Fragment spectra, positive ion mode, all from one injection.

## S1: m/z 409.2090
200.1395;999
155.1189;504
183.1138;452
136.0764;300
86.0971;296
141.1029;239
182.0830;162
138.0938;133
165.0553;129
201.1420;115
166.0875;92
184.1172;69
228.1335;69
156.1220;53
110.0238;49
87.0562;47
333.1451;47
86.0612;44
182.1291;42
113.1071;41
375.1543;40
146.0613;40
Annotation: Tentatively Asn-Leu-Tyr, CC(C)CC(NC(=O)C(N)CC(N)=O)C(=O)NC(Cc1ccc(O)cc1)C(=O)O or a related isomer (C19H28N4O6, [M+H]+). Class: Polypeptides. Retention 2.7 min.
Possible structures for C19H28N4O6 [M+H]+ (probability): Asn-Leu-Tyr, CC(C)CC(NC(=O)C(N)CC(N)=O)C(=O)NC(Cc1ccc(O)cc1)C(=O)O (0.42) | Asn-Ile-Tyr, CCC(C)C(NC(=O)C(N)CC(N)=O)C(=O)NC(Cc1ccc(O)cc1)C(=O)O (0.10) | something else (0.48)
Fragment ions: 333.1451 C17H21N2O5+ (C2H8N2O lost) | 200.1395 C9H18N3O2+ | 183.1138 C9H15N2O2+ | 182.1291 C9H16N3O+ | 166.0875 C9H12NO2+ | 165.0553 C9H9O3+ | 155.1189 C8H15N2O+ | 146.0613 C9H8NO+ | 141.1029 C7H13N2O+ | 136.0764 C8H10NO+ | 113.1071 C6H13N2+ | 110.0238 C5H4NO2+ | 87.0562 C3H7N2O+ | 86.0971 C5H12N+ | 86.0612 C4H8NO+

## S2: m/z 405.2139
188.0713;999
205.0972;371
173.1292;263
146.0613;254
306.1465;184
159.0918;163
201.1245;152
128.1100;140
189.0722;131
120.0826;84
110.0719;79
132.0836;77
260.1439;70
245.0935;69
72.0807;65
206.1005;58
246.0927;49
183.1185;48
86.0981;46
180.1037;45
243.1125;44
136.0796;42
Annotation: Likely CC(C)C(N)C(=O)NC(C(=O)NC(Cc1c[nH]c2ccccc12)C(=O)O)C(C)O or a close isomer (C20H28N4O5, [M+H]+). Class: Polypeptides. Retention 3.2 min.
Possible structures for C20H28N4O5 [M+H]+ (probability): CC(C)C(N)C(=O)NC(C(=O)NC(Cc1c[nH]c2ccccc12)C(=O)O)C(C)O (0.72) | something else (0.28)
Fragment ions: 306.1465 C15H20N3O4+ (C5H9NO lost) | 260.1439 C19H18N+ | 246.0927 C17H12NO+ | 245.0935 C13H13N2O3+ | 243.1125 C14H15N2O2+ | 205.0972 C11H13N2O2+ | 201.1245 C9H17N2O3+ | 188.0713 C11H10NO2+ | 183.1185 C14H15+ | 180.1037 C10H14NO2+ | 173.1292 C8H17N2O2+ | 159.0918 C10H11N2+ | 146.0613 C9H8NO+ | 110.0719 C5H8N3+ | 72.0807 C4H10N+

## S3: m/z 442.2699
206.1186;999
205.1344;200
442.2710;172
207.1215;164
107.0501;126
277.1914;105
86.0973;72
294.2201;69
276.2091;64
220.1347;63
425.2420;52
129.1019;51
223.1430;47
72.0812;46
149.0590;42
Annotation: C25H36N3O4+; most likely C25H35N3O4 as [M+H]+. No structure assigned. Class: Phenols. Retention 3.2 min.
Possible structures for C25H35N3O4 [M+H]+ (probability): NCCCCN(CCCNC(=O)CCc1ccc(O)cc1)C(=O)CCc1ccc(O)cc1 (in silico) (0.11) | O=C(CCc1ccc(O)cc1)NCCCCNCCCNC(=O)CCc1ccc(O)cc1 (in silico) (0.05) | something else (0.84)
Fragment ions: 442.2710 C25H36N3O4+ precursor | 277.1914 C16H25N2O2+ | 276.2091 C16H26N3O+ | 220.1347 C13H18NO2+ | 206.1186 C12H16NO2+ | 205.1344 C12H17N2O+ | 129.1019 C6H13N2O+ | 107.0501 C7H7O+ | 86.0973 C5H12N+ | 72.0812 C4H10N+

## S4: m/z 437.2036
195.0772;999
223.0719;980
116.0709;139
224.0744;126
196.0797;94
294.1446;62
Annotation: Best ion formula, uncertain: C20H29N4O7+. Retention 2.7 min.
Fragment ions: 294.1446 C14H20N3O4+ | 223.0719 C10H11N2O4+ | 195.0772 C9H11N2O3+ | 116.0709 C5H10NO2+

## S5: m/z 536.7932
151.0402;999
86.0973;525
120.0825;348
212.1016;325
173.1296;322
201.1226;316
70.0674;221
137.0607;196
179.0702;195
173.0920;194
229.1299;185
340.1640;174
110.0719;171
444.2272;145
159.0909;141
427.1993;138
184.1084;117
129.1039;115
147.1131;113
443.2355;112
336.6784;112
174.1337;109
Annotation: Small ions: 173.0920 C7H13N2O3+, 147.1131 C6H15N2O2+, 86.0973 C5H12N+. Often a marker: 86.0973 (leucine or isoleucine immonium); isomers are possible. Retention 3.4 min.

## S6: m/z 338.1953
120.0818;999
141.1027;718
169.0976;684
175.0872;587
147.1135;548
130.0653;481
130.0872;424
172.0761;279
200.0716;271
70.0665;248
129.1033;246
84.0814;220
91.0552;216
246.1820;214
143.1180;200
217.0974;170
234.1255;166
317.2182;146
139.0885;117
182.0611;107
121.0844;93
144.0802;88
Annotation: Small ions: 147.1135 C6H15N2O2+, 130.0872 C6H12NO2+, 130.0653 C9H8N+, 129.1033 C6H13N2O+, 120.0818 C8H10N+, 91.0552 C7H7+, 84.0814 C5H10N+. Often a marker: 130.0653 (indole methylene), 120.0818 (phenylalanine immonium), 91.0552 (benzyl or tropylium); isomers are possible. Retention 2.9 min.

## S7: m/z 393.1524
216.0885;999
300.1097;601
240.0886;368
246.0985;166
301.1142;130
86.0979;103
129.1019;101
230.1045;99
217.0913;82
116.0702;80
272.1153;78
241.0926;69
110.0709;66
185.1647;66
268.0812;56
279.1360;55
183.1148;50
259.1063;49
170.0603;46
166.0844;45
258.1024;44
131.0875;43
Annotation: [M+H]+ of C16H20N6O6; best candidate, uncertain: COC(=O)NC(C(=O)OC)C(O)Cc1c(C)nc2n(C)c3nc[nH]c3c(=O)n12. Retention 3.0 min.
Possible structures for C16H20N6O6 [M+H]+ (probability): COC(=O)NC(C(=O)OC)C(O)Cc1c(C)nc2n(C)c3nc[nH]c3c(=O)n12 (0.62) | COC(=O)NC(CC(O)c1c(C)nc2n(C)c3nc[nH]c3c(=O)n12)C(=O)OC (in silico) (0.03) | something else (0.35)
Fragment ions: 300.1097 C14H14N5O3+ (C2H7NO3 lost) | 170.0603 C11H8NO+ | 129.1019 C6H13N2O+ | 116.0702 C5H10NO2+ | 110.0709 C5H8N3+

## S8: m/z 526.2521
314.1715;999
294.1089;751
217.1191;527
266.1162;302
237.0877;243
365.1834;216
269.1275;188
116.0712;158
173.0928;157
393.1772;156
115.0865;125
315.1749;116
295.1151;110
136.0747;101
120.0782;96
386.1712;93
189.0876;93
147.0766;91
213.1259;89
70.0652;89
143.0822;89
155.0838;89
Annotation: Candidate ion formulas, none certain: C23H36N5O9+ (100% of fragment height). Small ions: 173.0928 C7H13N2O3+, 147.0766 C5H11N2O3+, 143.0822 C6H11N2O2+, 116.0712 C5H10NO2+, 115.0865 C5H11N2O+, 70.0652 C4H8N+. Retention 2.9 min.

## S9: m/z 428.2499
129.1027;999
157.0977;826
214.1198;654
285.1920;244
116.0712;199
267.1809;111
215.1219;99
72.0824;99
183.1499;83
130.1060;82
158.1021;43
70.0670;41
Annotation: Tentatively CC(C)C(NC(=O)CN)C(=O)NCC(=O)NC(C(=O)N1CCCC1C(=O)O)C(C)C or a related isomer (C19H33N5O6, [M+H]+). Retention 2.8 min.
Possible structures for C19H33N5O6 [M+H]+ (probability): CC(C)C(NC(=O)CN)C(=O)NCC(=O)NC(C(=O)N1CCCC1C(=O)O)C(C)C (0.61) | something else (0.39)
Fragment ions: 285.1920 C13H25N4O3+ | 267.1809 C12H27O6+ | 214.1198 C9H16N3O3+ | 183.1499 C10H19N2O+ | 157.0977 C7H13N2O2+ | 129.1027 C6H13N2O+ | 116.0712 C5H10NO2+

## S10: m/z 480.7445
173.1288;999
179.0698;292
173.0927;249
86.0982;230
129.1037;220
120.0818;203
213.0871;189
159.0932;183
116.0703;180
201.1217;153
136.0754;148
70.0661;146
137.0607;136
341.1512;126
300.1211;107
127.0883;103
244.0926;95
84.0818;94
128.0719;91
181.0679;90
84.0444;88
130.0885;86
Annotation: Small ions: 173.0927 C7H13N2O3+, 128.0719 C6H10NO2+, 120.0818 C8H10N+, 116.0703 C5H10NO2+, 84.0818 C5H10N+, 84.0444 C4H6NO+, 70.0661 C4H8N+. Often a marker: 120.0818 (phenylalanine immonium); isomers are possible. Retention 3.1 min.

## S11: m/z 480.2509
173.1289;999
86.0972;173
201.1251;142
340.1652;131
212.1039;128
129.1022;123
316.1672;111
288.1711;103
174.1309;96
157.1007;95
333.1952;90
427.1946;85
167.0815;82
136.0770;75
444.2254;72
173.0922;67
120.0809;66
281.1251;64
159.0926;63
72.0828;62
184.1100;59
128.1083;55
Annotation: Small ions: 173.0922 C7H13N2O3+, 159.0926 C10H11N2+, 136.0770 C8H10NO+, 128.1083 C7H14NO+, 120.0809 C8H10N+, 86.0972 C5H12N+. Often a marker: 86.0972 (leucine or isoleucine immonium); isomers are possible. Retention 3.0 min.

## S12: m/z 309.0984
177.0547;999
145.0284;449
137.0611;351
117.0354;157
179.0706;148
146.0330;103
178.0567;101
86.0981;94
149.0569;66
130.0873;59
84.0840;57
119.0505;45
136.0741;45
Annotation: C15H17O7+; most likely C15H16O7 as [M+H]+. No structure assigned. Class: Cinnamic acids and derivatives. Retention 3.1 min.
Fragment ions: 179.0706 C10H11O3+ | 177.0547 C10H9O3+ | 145.0284 C9H5O2+ | 137.0611 C8H9O2+ | 119.0505 C8H7O+

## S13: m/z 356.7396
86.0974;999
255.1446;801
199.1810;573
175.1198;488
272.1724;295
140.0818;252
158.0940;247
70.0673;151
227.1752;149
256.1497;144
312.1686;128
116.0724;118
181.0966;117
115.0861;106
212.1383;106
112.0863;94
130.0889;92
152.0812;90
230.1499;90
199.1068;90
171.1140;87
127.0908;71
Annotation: Small ions: 140.0818 C6H10N3O+, 86.0974 C5H12N+. Often a marker: 86.0974 (leucine or isoleucine immonium); isomers are possible. Retention 3.1 min.

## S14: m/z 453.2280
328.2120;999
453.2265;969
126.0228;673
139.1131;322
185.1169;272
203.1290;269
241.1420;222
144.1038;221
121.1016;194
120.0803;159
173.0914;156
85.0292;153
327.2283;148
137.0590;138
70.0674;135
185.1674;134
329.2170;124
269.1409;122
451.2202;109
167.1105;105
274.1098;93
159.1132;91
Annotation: C19H37N2O8S+; most likely C19H36N2O8S as [M+H]+. No structure assigned. Retention 3.1 min.
Possible structures for C19H36N2O8S [M+H]+ (probability): C[N+](C)(C)CC(CC(=O)[O-])OC(=O)CCCCCCCCC(=O)NCCS(=O)(=O)O (in silico) (0.21) | something else (0.79)
Fragment ions: 328.2120 C17H30NO5+ | 327.2283 C17H31N2O4+ | 269.1409 C14H21O5+ | 203.1290 C10H19O4+ | 185.1169 C10H17O3+ | 159.1132 C7H15N2O2+ | 139.1131 C9H15O+ | 126.0228 C2H8NO3S+ | 121.1016 C9H13+ | 120.0803 C8H10N+ | 85.0292 C4H5O2+

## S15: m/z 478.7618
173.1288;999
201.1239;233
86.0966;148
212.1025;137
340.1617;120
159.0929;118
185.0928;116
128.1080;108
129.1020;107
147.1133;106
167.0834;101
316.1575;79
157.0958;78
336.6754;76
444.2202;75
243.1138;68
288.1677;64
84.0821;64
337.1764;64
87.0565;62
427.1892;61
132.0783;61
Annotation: Small ions: 147.1133 C6H15N2O2+, 128.1080 C7H14NO+, 87.0565 C3H7N2O+, 86.0966 C5H12N+. Retention 3.0 min.

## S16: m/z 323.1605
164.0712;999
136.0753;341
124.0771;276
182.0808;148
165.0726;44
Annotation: Best ion formula, uncertain: C16H23N2O5+. Retention 3.3 min.
Fragment ions: 164.0712 C9H10NO2+ | 136.0753 C8H10NO+ | 124.0771 C7H10NO+

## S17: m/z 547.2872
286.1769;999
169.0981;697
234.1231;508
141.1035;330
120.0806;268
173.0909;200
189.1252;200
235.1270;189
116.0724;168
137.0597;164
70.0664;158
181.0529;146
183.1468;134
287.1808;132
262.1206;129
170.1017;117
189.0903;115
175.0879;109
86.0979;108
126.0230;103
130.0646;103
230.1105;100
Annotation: C26H39N6O7+; most likely C26H38N6O7 as [M+H]+. No structure assigned. Retention 3.4 min.
Possible structures for C26H38N6O7 [M+H]+ (probability): CC(NC(=O)C1CCCN1C(=O)C(Cc1ccccc1)NC(=O)C(N)CC(N)=O)C(=O)NC(C(=O)O)C(C)C (in silico) (0.17) | something else (0.83)
Fragment ions: 286.1769 C13H24N3O4+ | 262.1206 C13H16N3O3+ | 189.1252 C8H17N2O3+ | 189.0903 C10H11N3O+• | 181.0529 C12H7NO+• | 175.0879 C10H11N2O+ | 169.0981 C8H13N2O2+ | 141.1035 C7H13N2O+ | 137.0597 C8H9O2+ | 120.0806 C8H10N+

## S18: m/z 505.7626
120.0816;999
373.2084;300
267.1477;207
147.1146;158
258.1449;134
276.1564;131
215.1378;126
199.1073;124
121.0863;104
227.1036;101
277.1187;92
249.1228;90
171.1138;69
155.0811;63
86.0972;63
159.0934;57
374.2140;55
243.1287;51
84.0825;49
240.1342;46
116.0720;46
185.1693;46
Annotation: Small ions: 120.0816 C8H10N+, 86.0972 C5H12N+. Often a marker: 120.0816 (phenylalanine immonium); isomers are possible. Retention 3.5 min.

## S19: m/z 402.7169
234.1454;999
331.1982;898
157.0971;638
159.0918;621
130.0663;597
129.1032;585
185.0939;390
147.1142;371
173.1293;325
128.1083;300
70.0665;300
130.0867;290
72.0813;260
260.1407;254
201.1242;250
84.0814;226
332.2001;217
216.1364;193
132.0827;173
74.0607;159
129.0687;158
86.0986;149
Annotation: Small ions: 159.0918 C10H11N2+, 130.0663 C9H8N+, 129.1032 C6H13N2O+, 128.1083 C7H14NO+, 84.0814 C5H10N+, 74.0607 C3H8NO+, 72.0813 C4H10N+. Often a marker: 159.0918 (tryptophan immonium), 130.0663 (indole methylene), 84.0814 (lysine or pipecolate immonium); isomers are possible. Retention 2.8 min.

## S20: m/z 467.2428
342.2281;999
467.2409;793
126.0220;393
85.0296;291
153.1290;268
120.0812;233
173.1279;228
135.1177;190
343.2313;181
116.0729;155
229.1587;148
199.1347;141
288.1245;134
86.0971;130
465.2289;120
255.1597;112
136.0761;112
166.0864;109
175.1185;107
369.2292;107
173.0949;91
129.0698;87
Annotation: C20H39N2O8S+; most likely C20H38N2O8S as [M+H]+. No structure assigned. Retention 3.4 min.
Possible structures for C20H38N2O8S [M+H]+ (probability): C[N+](C)(C)CC(CC(=O)[O-])OC(=O)CCCCCCCCCC(=O)NCCS(=O)(=O)O (in silico) (0.23) | something else (0.77)
Fragment ions: 467.2409 C20H39N2O8S+ precursor | 369.2292 C20H33O6+ (H6N2O2S lost) | 342.2281 C18H32NO5+ | 255.1597 C14H23O4+ | 229.1587 C16H21O+ | 199.1347 C11H19O3+ | 166.0864 C9H12NO2+ | 153.1290 C10H17O+ | 136.0761 C8H10NO+ | 135.1177 C10H15+ | 129.0698 C10H9+ | 126.0220 C2H8NO3S+ | 120.0812 C8H10N+ | 86.0971 C5H12N+ | 85.0296 C4H5O2+

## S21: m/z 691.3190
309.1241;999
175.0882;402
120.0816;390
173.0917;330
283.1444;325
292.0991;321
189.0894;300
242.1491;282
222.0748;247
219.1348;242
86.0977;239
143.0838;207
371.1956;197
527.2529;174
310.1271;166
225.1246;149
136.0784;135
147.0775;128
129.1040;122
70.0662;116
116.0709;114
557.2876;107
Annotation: Best ion formula, uncertain: C33H47N4O12+. This scan alone may not settle the call. Retention 3.3 min.
Fragment ions: 557.2876 C30H41N2O8+ | 309.1241 C18H17N2O3+ | 283.1444 C17H19N2O2+ | 225.1246 C11H17N2O3+ | 219.1348 C9H19N2O4+ | 189.0894 C10H11N3O+• | 175.0882 C10H11N2O+ | 147.0775 C5H11N2O3+ | 120.0816 C8H10N+ | 116.0709 C5H10NO2+ | 86.0977 C5H12N+ | 70.0662 C4H8N+

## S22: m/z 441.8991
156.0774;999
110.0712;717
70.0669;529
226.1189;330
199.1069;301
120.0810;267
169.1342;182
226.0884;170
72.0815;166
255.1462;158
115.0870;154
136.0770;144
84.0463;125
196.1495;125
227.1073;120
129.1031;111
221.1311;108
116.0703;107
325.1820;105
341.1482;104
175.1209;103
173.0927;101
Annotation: Small ions: 173.0927 C7H13N2O3+, 136.0770 C8H10NO+, 129.1031 C6H13N2O+, 120.0810 C8H10N+, 116.0703 C5H10NO2+, 115.0870 C5H11N2O+, 110.0712 C5H8N3+, 72.0815 C4H10N+. Often a marker: 120.0810 (phenylalanine immonium), 110.0712 (histidine immonium); isomers are possible. Retention 2.9 min.

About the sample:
Species: Acinonyx jubatus
Mass spectrometer: maXis
Study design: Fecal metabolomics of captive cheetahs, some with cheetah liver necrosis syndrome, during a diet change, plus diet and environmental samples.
Treatment: Special Beef diet
Health: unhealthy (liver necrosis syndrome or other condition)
Material: feces
Title: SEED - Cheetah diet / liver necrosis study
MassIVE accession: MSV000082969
